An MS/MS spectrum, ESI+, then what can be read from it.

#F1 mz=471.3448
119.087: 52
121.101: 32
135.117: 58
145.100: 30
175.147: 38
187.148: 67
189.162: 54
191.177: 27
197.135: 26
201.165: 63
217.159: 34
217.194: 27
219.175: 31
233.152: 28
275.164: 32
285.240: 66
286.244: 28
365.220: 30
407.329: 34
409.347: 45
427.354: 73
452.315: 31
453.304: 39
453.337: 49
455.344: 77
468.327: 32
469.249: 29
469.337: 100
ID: Neutral losses: CO2 to 427.354, CH2O2 + H2O to 407.329. Small ions: 135.117 C10H15+, 121.101 C9H13+. RT = 373 s

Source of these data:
Organism: Mus musculus
Mass spectrometer: maXis
Sample: treatment: poly I:C, Streptococcus; material: cecum
Dataset: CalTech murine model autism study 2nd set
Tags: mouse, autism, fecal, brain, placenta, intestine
